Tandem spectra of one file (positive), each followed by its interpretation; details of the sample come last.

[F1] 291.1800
85.029 (235, C4H5O2+), 93.070 (265, C7H9+), 97.065 (232, C6H9O+), 107.086 (999, C8H11+), 113.060 (262, C6H9O2+), 121.101 (484, C9H13+), 139.112 (616, C9H15O+), 149.096 (913, C10H13O+), 159.065 (271, C7H11O4+), 167.107 (919)
-> Likely formula C14H26O6 ([M+H]+, ion C14H27O6+). It comes off at 5.6 min.

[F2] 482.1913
86.097 (119, C5H12N+), 104.107 (38, C5H14NO+), 120.081 (69, C8H10N+), 396.193 (44, C22H26N3O4+), 420.191 (162, C24H26N3O4+), 422.170 (56, C23H24N3O5+), 438.202 (149, C24H28N3O5+), 446.171 (188, C25H24N3O5+), 464.182 (802, C25H26N3O6+), 482.192 (999, precursor)
-> Likely formula C25H27N3O7 ([M+H]+, ion C25H28N3O7+). It comes off at 5.6 min.

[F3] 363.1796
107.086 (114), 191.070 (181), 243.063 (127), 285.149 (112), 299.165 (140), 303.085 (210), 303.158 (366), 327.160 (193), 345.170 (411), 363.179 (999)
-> Neutral losses: H2O to 345.170, 2 H2O to 327.160, C2H4O2 to 303.158, CH2O2 + H2O to 299.165. Small ions: 107.086 C8H11+. It comes off at 5.6 min.

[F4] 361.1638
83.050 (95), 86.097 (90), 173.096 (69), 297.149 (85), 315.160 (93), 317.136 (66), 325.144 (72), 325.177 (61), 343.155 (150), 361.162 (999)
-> Neutral losses: H2O to 343.155, 2 H2O to 325.144, CH2O2 to 315.160, CH2O2 + H2O to 297.149. Small ions: 86.097 C5H12N+, 83.050 C5H7O+. Commonly read as 86.097 (leucine or isoleucine immonium), though other structures fit. It comes off at 5.7 min.

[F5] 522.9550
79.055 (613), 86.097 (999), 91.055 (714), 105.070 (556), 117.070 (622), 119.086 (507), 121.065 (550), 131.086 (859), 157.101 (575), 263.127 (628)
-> Small ions: 157.101 C12H13+, 131.086 C10H11+, 121.065 C8H9O+, 119.086 C9H11+, 117.070 C9H9+, 105.070 C8H9+, 91.055 C7H7+, 86.097 C5H12N+, 79.055 C6H7+. Commonly read as 91.055 (benzyl or tropylium), 86.097 (leucine or isoleucine immonium), though other structures fit. It comes off at 5.7 min.

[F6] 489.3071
86.097 (632, C5H12N+), 104.053 (78), 116.071 (146, C5H10NO2+), 120.081 (286, C8H10N+), 183.149 (144, C10H19N2O+), 199.181 (231, C11H23N2O+), 217.135 (87), 227.175 (165, C12H23N2O2+), 229.155 (109, C11H21N2O3+), 263.139 (999, C14H19N2O3+)
-> Ion formula probably C26H41N4O5+. This spectrum alone may not be enough to confirm it. It comes off at 5.8 min.

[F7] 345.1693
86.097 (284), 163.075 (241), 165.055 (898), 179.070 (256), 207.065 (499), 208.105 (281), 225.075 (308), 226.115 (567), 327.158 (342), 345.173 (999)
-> Small ions: 86.097 C5H12N+. Commonly read as 86.097 (leucine or isoleucine immonium), though other structures fit. It comes off at 5.8 min.

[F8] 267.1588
95.050 (207, C6H7O+), 165.055 (136, C9H9O3+), 165.091 (147, C10H13O2+), 193.049 (150), 207.101 (180, C12H15O3+), 221.117 (168, C13H17O3+), 225.112 (124, C12H17O4+), 231.102 (146), 249.112 (999), 249.149 (162, C15H21O3+)
-> The ion is C15H23O4+. It comes off at 5.8 min.

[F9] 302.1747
107.049 (87, C7H7O+), 125.060 (46, C7H9O2+), 135.081 (999, C9H11O+), 138.091 (51), 167.070 (80, C9H11O3+), 209.117 (54, C12H17O3+), 249.148 (66, C15H21O3+), 267.137 (76), 267.161 (63), 302.175 (686, precursor)
-> Likely formula C18H20O3 ([M+NH4]+, ion C18H24NO3+). Class: Benzene and substituted derivatives. It comes off at 5.9 min.

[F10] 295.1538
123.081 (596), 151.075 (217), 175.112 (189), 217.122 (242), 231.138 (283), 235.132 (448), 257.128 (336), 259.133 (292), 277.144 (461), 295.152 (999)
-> Neutral losses: H2O to 277.144, 2 H2O to 259.133, CH2O2 + H2O to 231.138. Small ions: 123.081 C8H11O+. It comes off at 5.9 min.

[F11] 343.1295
81.070 (31), 86.097 (30), 93.070 (34), 95.086 (36), 109.102 (29), 148.004 (999), 205.025 (231, C4H10N2NaO4S+), 260.102 (55), 325.120 (35), 343.131 (75, precursor)
-> Likely formula C13H24N2O5S ([M+Na]+, ion C13H24N2NaO5S+). Class: Carboxylic acids and derivatives. It comes off at 5.9 min.
Chance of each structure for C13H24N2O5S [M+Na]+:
  0.15 CCCCCCC=CC(=O)NCC(=O)NCCS(=O)(=O)O (in silico)
  0.85 not listed

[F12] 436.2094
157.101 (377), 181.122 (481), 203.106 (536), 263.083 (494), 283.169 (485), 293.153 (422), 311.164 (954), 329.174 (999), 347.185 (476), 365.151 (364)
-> Reads as calcium adduct ion (CaC17H36N2O8+). It comes off at 6.0 min.

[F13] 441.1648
86.097 (66), 109.065 (38), 120.081 (37), 325.177 (36), 343.188 (433, C19H28NaO4+), 361.198 (309, C19H30NaO5+), 377.106 (57), 387.178 (175), 405.188 (999, C20H30NaO7+), 441.159 (63)
-> Likely formula C20H31ClO7 ([M+Na]+, ion C20H31ClNaO7+). It comes off at 6.0 min.

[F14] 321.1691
81.070 (89, C6H9+), 93.070 (141, C7H9+), 95.086 (323, C7H11+), 111.117 (722, C8H15+), 121.101 (186, C9H13+), 139.112 (585, C9H15O+), 168.138 (251), 196.133 (999), 303.159 (70, C18H23O4+), 321.167 (169, precursor)
-> Ion formula probably C18H25O5+. It comes off at 6.0 min.

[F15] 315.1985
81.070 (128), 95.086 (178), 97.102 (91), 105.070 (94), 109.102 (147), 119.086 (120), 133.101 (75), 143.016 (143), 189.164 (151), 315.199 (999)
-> Ranked ion formulas (unconfirmed): C17H31O3S+ 0.55. Under C17H31O3S+: fragment formulas: 189.164 C14H21+, 143.016 C6H7O2S+, 133.101 C10H13+, 119.086 C9H11+, 109.102 C8H13+, 105.070 C8H9+, 97.102 C7H13+, 95.086 C7H11+, 81.070 C6H9+. It comes off at 6.0 min.

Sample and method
Source given for the study: environmental samples
MS platform: Q Exactive
Material: seawater dissolved organic matter
Method: positive mode
Extract: PPL solid-phase extraction
Study: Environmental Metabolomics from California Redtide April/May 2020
